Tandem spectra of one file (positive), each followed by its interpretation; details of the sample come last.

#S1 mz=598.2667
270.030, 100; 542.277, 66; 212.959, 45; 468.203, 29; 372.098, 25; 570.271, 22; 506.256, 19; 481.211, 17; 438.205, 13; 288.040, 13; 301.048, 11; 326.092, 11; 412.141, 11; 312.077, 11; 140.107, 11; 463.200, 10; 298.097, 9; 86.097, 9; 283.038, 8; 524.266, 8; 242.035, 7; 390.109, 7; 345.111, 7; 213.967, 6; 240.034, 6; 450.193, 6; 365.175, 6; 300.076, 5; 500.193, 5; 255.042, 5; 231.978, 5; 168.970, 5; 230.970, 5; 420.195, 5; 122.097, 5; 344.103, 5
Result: Neutral losses: CO to 570.271. By mass alone: 140.107 C8H14NO+, 86.097 C5H12N+. No confident formula. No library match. Eluted at 259 s.

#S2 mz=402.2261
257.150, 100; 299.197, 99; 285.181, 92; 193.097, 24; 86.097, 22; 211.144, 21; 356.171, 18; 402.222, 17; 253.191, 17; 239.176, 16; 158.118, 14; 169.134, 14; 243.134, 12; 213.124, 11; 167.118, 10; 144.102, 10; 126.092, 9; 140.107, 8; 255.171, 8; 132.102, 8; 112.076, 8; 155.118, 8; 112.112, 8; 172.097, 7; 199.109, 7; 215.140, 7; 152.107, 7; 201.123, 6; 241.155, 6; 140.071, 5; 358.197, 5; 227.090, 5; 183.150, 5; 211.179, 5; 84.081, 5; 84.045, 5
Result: By mass alone: 172.097 C8H14NO3+, 169.134 C9H17N2O+, 155.118 C8H15N2O+, 144.102 C7H14NO2+, 132.102 C6H14NO2+, 126.092 C7H12NO+, 112.112 C7H14N+, 112.076 C6H10NO+, 86.097 C5H12N+. No confident formula. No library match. Eluted at 254 s.

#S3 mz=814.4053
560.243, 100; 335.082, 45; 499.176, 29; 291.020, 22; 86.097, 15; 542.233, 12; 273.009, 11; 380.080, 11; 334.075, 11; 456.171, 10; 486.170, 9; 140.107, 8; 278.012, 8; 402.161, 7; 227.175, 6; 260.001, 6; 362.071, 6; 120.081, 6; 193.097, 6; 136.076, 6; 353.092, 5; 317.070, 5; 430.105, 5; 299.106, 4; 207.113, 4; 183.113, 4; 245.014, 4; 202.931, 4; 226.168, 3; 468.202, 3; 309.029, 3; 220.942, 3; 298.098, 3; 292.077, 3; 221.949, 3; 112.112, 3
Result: By mass alone: 140.107 C8H14NO+, 136.076 C8H10NO+, 120.081 C8H10N+, 86.097 C5H12N+. No confident formula. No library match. Eluted at 259 s.

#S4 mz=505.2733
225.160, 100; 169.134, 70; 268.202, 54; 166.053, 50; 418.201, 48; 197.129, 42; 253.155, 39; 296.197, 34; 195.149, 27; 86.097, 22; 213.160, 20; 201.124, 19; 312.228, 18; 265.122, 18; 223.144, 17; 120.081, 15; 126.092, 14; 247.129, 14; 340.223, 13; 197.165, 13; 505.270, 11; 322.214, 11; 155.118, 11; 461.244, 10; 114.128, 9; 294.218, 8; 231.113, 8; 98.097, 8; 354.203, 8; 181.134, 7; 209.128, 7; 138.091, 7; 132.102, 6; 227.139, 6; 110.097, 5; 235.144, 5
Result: By mass alone: 169.134 C9H17N2O+, 155.118 C8H15N2O+, 132.102 C6H14NO2+, 126.092 C7H12NO+, 120.081 C8H10N+, 114.128 C7H16N+, 98.097 C6H12N+, 86.097 C5H12N+. No confident formula. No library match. Eluted at 255 s.

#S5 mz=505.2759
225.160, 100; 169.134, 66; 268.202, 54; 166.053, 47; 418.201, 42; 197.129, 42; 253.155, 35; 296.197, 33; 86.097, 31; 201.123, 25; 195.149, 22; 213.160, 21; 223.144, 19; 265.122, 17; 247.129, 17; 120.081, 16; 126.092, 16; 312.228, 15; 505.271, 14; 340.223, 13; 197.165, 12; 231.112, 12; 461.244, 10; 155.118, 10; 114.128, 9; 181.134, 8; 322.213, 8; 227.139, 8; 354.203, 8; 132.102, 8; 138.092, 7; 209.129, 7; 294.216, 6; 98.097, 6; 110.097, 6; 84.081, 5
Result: By mass alone: 169.134 C9H17N2O+, 138.092 C8H12NO+, 132.102 C6H14NO2+, 126.092 C7H12NO+, 120.081 C8H10N+, 114.128 C7H16N+, 110.097 C7H12N+, 98.097 C6H12N+, 86.097 C5H12N+, 84.081 C5H10N+. No confident formula. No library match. Eluted at 255 s.

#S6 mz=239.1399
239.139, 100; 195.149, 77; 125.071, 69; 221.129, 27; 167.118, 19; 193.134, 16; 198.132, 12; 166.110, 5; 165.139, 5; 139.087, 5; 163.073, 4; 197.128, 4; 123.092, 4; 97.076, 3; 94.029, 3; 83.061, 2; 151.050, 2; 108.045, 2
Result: Best ion formula, uncertain: C12H19N2O3+. Confidence 0.68. Eluted at 258 s.
Peak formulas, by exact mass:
  123.092 C7H11N2+
  125.071 C6H9N2O+
  139.087 C7H11N2O+
  165.139 C10H17N2+
  167.118 C9H15N2O+
  193.134 C11H17N2O+
  195.149 C11H19N2O+
  197.128 C10H17N2O2+
  221.129 C12H17N2O2+
  239.139 precursor

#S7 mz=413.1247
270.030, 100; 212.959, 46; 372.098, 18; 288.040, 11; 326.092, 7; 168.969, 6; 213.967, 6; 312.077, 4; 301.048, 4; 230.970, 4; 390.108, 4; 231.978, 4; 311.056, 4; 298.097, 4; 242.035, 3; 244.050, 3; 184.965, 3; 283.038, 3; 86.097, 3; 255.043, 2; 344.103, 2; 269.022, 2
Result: No confident formula. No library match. Eluted at 258 s.

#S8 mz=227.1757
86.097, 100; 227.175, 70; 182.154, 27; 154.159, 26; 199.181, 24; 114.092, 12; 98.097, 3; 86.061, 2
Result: [M+H]+ of C12H22N2O2; a weak lead is Cyclo(L-leucyl-leucyl), CC(C)CC1NC(=O)C(CC(C)C)NC1=O or something close to it. Class: Carboxylic acids and derivatives. Confidence 0.52. Eluted at 255 s.
Peak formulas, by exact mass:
  86.097 C5H12N+
  114.092 C6H12NO+
  154.159 C10H20N+
  182.154 C11H20NO+
  199.181 C11H23N2O+
  227.175 precursor
Structure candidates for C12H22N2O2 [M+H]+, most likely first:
  Cyclo(L-leucyl-leucyl), CC(C)CC1NC(=O)C(CC(C)C)NC1=O, p=50%
  Cyclo-(Leu-Ile), CCC(C)C1N=C(O)C(CC(C)C)N=C1O, p=4%
  something else, p=46%

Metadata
Source: Alteromonas
Acquired on: Q Exactive
Preparation in this study: Culture extracts, PPL solid-phase extraction, with or without acidification to pH 2; Q Exactive DDA-MS/MS, native ESI with or without post-column iron addition.
This injection: method: native ESI with post-column iron addition; extract: PPL SPE, not acidified; medium: iron-supplemented medium; genotype: wild type
Project: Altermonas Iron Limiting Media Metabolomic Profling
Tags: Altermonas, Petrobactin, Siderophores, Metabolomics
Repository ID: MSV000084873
